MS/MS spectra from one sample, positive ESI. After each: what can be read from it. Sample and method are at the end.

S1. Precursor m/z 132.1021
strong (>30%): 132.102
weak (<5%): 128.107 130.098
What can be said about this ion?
Composition C6H14NO2+; not identified further.

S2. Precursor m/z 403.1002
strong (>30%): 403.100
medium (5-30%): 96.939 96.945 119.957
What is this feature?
Composition C15H24KO10+; not identified further. This ion alone may not settle the call.

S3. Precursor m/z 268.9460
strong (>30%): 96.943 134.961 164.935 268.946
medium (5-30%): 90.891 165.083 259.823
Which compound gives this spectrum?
Reads as inorganic or metal-containing ion. (p = 0.65).

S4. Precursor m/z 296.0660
strong (>30%): 104.107 [C5H14NO+ choline] 296.065 [precursor]
medium (5-30%): 86.097 [C5H12N+] 96.943 236.992
Which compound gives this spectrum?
Likely Glycero-3-phosphocholine, C[N+](C)(C)CCOP(=O)([O-])OCC(O)CO (C8H20NO6P, [M+K]+). Class: Glycerophospholipids. (p = 0.87).
Possible structures for C8H20NO6P [M+K]+ (probability): Glycero-3-phosphocholine, C[N+](C)(C)CCOP(=O)([O-])OCC(O)CO 87%; not listed 13%

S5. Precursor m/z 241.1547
strong (>30%): 241.155 [precursor]
medium (5-30%): 58.066 [C3H8N+]
weak (<5%): 84.081 [C5H10N+] 96.941 98.097 [C6H12N+] 128.107 [C7H14NO+] 129.173 164.070 [C9H10NO2+] 164.946 196.096 [C10H14NO3+]
Identity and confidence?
Tentative composition C12H21N2O3+. (p = 0.87).

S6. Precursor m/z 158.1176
strong (>30%): 98.097 [C6H12N+] 158.117 [precursor]
weak (<5%): 106.992 125.002
Annotation?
Tentative composition C8H16NO2+. The call may need more than this one scan. (p = 0.81).

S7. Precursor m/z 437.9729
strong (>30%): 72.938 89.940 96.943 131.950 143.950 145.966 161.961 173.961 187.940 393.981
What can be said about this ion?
Reads as inorganic or metal-containing ion. (p = 0.80).

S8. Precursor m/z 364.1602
strong (>30%): 93.070 [C7H9+] 121.065 [C8H9O+] 149.060 [C9H9O2+] 167.070 [C9H11O3+]
medium (5-30%): 85.029 [C4H5O2+] 91.055 [C7H7+] 96.943 119.049 [C8H7O+] 185.081 [C9H13O4+] 312.881
Identity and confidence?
Tentatively aucubin, OCC1=CC(O)C2C=COC(OC3OC(CO)C(O)C(O)C3O)C12 or a related isomer (C15H22O9, [M+NH4]+). Class: Prenol lipids. (p = 0.69).
Possible structures for C15H22O9 [M+NH4]+ (probability): aucubin, OCC1=CC(O)C2C=COC(OC3OC(CO)C(O)C(O)C3O)C12 69%; CC12OC1CC1(O)C=COC(OC3OC(CO)C(O)C(O)C3O)C12 4%; OCC1=CC(O)C2C=COC(OC3C(O)OC(CO)C(O)C3O)C12 3%; not listed 24%
